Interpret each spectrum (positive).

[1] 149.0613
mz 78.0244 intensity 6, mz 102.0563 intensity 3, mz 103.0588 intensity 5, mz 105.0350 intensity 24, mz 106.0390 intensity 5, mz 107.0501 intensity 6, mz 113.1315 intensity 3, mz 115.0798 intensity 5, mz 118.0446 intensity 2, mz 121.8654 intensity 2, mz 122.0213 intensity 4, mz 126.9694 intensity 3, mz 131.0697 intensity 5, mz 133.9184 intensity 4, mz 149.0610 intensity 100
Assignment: Precursor loses C2H2O to 107.0501. No formula scored well. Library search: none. Eluted at 0.8 min.

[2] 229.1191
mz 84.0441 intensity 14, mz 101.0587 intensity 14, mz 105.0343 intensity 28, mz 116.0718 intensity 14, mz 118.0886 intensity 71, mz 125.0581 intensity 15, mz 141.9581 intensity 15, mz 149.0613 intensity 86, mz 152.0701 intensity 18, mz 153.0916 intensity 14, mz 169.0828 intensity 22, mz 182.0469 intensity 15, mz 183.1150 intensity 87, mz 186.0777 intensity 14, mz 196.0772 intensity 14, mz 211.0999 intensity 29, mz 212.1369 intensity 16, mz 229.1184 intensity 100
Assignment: Ion formula probably C10H17N2O4+. The call may need more than this one scan. Eluted at 0.8 min.

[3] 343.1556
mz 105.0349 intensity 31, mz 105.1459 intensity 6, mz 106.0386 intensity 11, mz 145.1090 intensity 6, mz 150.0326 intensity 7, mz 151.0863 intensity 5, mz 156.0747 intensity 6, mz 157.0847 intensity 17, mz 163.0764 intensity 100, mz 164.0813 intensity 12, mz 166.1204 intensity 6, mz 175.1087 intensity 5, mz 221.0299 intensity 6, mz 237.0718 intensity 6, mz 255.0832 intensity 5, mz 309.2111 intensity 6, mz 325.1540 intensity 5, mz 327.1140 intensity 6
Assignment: Ion formula probably C20H23O5+. Eluted at 0.8 min.

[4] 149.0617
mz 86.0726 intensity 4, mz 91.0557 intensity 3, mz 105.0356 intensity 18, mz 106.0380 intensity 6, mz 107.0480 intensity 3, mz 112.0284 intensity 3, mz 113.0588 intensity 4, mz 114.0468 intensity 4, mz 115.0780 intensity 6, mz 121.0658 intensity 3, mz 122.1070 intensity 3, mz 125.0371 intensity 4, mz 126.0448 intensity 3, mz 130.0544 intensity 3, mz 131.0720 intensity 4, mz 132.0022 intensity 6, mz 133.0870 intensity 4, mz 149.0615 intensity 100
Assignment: Precursor loses CO to 121.0658. No formula scored well. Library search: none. Eluted at 0.9 min.

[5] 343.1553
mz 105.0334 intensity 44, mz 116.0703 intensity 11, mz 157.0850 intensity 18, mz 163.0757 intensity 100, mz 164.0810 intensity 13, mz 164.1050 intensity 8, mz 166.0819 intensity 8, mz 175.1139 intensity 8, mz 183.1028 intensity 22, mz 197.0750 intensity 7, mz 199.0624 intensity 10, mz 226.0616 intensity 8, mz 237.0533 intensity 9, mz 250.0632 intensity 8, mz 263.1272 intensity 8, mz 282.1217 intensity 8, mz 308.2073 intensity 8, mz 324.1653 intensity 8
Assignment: Likely Di(propylene glycol) dibenzoate, CC(COCC(C)OC(=O)c1ccccc1)OC(=O)c1ccccc1 or a close isomer (C20H22O5, [M+H]+). Class: Benzene and substituted derivatives. (p = 0.75). Eluted at 0.9 min.
Annotated peaks: m/z 105.0334 C7H5O+; m/z 157.0850 C8H13O3+; m/z 163.0757 C10H11O2+; m/z 263.1272 C15H19O4+ (loss of C5H4O)
Possible structures for C20H22O5 [M+H]+ (probability): Di(propylene glycol) dibenzoate, CC(COCC(C)OC(=O)c1ccccc1)OC(=O)c1ccccc1 (0.43); 2-(2-benzoyloxypropoxy)propyl benzoate, CC(COC(=O)c1ccccc1)OCC(C)OC(=O)c1ccccc1 (0.07); 3-(3-benzoyloxypropoxy)propyl benzoate, O=C(OCCCOCCCOC(=O)c1ccccc1)c1ccccc1 (0.06); something else (0.44)

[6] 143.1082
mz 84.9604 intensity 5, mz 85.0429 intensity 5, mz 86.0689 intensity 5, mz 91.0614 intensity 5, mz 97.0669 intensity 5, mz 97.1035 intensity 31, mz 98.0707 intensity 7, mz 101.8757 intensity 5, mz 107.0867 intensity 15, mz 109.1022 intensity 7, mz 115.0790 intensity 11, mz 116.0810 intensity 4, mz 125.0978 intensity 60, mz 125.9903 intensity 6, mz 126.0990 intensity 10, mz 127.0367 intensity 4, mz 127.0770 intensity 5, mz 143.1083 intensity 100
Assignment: Precursor loses H2O to 125.0978, 2 H2O to 107.0867. No formula scored well. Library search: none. Eluted at 0.9 min.

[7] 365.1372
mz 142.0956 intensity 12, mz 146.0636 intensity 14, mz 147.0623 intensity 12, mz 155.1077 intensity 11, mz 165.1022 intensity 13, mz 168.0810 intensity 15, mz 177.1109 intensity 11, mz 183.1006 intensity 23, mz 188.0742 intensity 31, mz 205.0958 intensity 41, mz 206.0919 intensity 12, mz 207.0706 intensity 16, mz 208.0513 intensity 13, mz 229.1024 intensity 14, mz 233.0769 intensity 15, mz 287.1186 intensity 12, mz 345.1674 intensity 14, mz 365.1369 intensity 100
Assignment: Ion formula probably C20H22NaO5+. Another ion of the same compound would help confirm this. Some main peaks are unassigned, so the spectrum may be mixed. Eluted at 0.9 min.

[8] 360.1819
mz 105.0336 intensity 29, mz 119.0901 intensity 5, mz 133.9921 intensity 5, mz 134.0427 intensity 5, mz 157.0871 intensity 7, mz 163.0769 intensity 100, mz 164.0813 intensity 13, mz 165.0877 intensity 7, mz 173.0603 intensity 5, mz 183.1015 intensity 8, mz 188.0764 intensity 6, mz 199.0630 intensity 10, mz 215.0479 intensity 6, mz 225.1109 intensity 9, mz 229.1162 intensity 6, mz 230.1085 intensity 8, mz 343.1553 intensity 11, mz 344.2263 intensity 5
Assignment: Composition C20H26NO5+; not identified further. Eluted at 0.9 min.

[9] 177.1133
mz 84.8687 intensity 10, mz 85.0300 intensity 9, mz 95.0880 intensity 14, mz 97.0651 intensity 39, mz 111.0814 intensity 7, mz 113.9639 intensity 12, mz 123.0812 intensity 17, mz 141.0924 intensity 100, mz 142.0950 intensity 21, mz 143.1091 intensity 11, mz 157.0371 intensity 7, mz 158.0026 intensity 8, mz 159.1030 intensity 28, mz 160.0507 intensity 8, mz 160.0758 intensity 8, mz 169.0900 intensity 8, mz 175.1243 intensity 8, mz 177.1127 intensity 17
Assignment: Ion formula probably C8H17O4+. This scan alone may not settle the call. Eluted at 0.9 min.

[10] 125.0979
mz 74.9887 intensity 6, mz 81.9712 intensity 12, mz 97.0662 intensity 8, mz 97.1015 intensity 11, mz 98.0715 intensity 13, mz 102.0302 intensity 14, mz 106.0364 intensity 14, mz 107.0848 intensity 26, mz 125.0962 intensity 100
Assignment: Precursor loses CO to 97.1015, C2H4 to 97.0662. Low-mass fragments fit 97.1015 C7H13+. No formula scored well. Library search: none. Eluted at 1.0 min.

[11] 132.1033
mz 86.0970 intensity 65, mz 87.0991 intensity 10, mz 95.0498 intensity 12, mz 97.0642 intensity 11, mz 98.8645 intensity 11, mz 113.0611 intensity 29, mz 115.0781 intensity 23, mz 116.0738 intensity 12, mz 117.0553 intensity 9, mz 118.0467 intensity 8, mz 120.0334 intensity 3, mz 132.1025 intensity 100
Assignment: Precursor loses CH2O2 to 86.0970. Low-mass fragments fit 86.0970 C5H12N+. No formula scored well. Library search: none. Eluted at 1.0 min.

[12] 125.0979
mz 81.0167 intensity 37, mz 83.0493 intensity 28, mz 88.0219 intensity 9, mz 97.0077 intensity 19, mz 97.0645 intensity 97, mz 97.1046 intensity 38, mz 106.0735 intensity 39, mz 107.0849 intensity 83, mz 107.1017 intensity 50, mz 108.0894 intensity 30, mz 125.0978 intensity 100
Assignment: Precursor loses C3H6 to 83.0493. Low-mass fragments fit 83.0493 C5H7O+. No formula scored well. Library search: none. Eluted at 1.0 min.

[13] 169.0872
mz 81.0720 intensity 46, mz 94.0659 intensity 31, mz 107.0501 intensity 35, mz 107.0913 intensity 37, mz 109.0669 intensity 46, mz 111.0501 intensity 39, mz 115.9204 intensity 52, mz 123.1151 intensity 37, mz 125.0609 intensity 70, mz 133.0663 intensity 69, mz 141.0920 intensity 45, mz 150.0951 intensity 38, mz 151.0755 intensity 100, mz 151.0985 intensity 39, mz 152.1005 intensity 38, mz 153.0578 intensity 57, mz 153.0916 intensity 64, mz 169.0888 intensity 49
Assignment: Composition C9H13O3+; not identified further. This scan alone may not settle the call. Some main peaks are unassigned, so the spectrum may be mixed. Eluted at 1.1 min.

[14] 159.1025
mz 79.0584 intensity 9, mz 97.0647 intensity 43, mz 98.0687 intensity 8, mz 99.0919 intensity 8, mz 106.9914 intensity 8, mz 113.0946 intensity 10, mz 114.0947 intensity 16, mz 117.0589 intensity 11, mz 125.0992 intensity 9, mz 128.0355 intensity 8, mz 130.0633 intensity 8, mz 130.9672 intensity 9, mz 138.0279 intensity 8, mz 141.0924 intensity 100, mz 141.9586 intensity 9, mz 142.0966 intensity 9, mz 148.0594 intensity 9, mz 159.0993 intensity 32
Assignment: Ion formula probably C8H15O3+. This scan alone may not settle the call. Eluted at 1.1 min.

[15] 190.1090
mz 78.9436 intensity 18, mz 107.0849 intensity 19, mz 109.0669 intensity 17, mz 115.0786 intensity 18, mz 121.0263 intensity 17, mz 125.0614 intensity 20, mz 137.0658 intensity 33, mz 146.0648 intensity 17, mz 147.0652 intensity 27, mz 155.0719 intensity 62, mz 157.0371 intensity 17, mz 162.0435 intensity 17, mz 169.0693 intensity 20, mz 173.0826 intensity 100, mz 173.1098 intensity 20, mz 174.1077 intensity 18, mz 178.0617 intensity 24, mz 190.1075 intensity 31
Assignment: Precursor loses NH3 to 173.0826, H2O + NH3 to 155.0719. No formula scored well. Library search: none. Eluted at 1.1 min.

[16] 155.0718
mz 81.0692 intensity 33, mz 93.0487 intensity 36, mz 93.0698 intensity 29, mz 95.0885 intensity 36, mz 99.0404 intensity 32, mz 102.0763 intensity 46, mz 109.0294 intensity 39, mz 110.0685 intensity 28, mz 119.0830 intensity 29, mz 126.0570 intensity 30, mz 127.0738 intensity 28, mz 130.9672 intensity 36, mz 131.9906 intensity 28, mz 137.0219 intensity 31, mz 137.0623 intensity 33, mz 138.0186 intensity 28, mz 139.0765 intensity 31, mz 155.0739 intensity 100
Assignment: Precursor loses C2H6O to 109.0294. Low-mass fragments fit 93.0698 C7H9+. No formula scored well. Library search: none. Eluted at 1.1 min.

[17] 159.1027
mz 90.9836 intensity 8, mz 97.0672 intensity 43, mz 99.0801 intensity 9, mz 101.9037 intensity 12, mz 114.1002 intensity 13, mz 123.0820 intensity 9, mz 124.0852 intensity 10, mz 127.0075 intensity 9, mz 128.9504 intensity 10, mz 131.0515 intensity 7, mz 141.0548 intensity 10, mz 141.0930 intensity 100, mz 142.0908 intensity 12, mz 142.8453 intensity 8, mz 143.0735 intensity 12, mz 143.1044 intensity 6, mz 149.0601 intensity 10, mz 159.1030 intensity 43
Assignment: Ion formula probably C8H15O3+. This scan alone may not settle the call. Eluted at 1.2 min.

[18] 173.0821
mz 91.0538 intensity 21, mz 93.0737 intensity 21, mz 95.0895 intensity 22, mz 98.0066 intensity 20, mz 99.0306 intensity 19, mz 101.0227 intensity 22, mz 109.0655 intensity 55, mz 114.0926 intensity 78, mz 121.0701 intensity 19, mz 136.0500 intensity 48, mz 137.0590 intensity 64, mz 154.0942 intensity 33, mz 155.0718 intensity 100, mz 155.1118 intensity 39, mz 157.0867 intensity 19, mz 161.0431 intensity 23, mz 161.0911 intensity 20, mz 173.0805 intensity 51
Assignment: Ion formula probably C8H13O4+. This scan alone may not settle the call. Some main peaks are unassigned, so the spectrum may be mixed. Eluted at 1.2 min.

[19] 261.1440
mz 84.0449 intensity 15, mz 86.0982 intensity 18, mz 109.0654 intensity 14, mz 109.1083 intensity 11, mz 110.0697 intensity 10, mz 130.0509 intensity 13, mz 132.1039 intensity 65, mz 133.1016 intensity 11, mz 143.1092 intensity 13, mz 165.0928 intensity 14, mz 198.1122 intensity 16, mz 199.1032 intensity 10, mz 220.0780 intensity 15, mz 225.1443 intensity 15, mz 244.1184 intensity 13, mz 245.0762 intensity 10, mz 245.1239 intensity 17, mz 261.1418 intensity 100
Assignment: Ion formula probably C11H21N2O5+. Eluted at 1.2 min.

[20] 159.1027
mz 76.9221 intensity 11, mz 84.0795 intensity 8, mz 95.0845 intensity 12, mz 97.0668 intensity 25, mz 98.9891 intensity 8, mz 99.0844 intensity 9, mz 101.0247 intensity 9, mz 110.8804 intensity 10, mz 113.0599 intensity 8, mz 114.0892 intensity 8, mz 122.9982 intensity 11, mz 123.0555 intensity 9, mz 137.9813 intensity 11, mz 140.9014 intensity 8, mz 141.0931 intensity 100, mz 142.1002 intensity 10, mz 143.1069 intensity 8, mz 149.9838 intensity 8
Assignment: Ion formula probably C8H15O3+. This scan alone may not settle the call. Eluted at 1.2 min.

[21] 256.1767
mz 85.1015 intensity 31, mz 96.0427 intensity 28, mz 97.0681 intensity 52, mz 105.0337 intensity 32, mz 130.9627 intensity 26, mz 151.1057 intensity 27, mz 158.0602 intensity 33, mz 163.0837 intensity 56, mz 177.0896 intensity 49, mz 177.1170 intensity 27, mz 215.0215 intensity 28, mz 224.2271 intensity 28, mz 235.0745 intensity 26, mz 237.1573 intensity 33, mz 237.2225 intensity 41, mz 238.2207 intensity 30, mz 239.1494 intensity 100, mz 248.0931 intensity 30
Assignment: Precursor loses NH3 to 239.1494. No formula scored well. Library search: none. Eluted at 1.2 min.

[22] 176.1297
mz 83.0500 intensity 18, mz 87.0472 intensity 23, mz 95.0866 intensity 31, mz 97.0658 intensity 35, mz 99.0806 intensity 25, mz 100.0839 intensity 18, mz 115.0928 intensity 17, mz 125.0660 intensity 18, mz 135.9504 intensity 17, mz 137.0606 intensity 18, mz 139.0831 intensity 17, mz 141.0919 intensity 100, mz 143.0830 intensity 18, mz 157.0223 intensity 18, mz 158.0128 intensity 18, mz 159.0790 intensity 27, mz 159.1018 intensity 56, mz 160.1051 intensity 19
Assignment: Precursor loses NH3 to 159.1018, H2O + NH3 to 141.0919. Low-mass fragments fit 159.1018 C8H15O3+, 99.0806 C6H11O+. No formula scored well. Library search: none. Eluted at 1.2 min.

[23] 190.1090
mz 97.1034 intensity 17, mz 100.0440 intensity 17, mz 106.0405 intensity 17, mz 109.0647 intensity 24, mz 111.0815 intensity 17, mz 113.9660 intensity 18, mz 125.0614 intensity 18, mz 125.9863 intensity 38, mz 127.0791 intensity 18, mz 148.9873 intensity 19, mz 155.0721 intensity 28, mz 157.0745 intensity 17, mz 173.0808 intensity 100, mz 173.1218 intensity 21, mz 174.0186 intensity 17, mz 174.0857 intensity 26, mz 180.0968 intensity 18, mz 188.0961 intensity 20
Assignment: Ion formula probably C9H12N5+. Some main peaks are unassigned, so the spectrum may be mixed. Eluted at 1.3 min.

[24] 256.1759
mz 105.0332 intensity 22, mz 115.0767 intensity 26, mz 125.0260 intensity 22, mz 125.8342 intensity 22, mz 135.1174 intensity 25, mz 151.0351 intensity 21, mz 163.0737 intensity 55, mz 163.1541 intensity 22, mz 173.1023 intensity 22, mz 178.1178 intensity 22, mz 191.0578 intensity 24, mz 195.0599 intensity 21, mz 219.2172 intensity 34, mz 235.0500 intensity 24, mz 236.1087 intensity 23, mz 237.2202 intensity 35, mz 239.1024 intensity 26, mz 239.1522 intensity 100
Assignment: Ion formula probably C10H26NO6+. This scan alone may not settle the call. Some main peaks are unassigned, so the spectrum may be mixed. Eluted at 1.3 min.

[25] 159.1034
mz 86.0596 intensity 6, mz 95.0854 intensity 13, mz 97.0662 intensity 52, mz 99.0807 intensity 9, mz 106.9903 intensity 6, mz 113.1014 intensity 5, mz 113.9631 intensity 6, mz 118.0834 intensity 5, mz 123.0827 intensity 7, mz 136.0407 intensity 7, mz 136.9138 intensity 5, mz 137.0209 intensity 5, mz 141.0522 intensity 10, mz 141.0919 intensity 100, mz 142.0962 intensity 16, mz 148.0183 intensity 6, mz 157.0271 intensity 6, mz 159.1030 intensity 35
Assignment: Precursor loses H2O to 141.0919. Low-mass fragments fit 99.0807 C6H11O+, 95.0854 C7H11+. No formula scored well. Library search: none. Eluted at 1.4 min.

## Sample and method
Organism or sample type: Homo sapiens
Mass spectrometer: maXis
Preparation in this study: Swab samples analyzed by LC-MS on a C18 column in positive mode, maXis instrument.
Sample metadata: method: C18 column, positive mode, maXis; material: skin swab, head
Title: Surferbiome London
Keywords: surferbiome, american gut
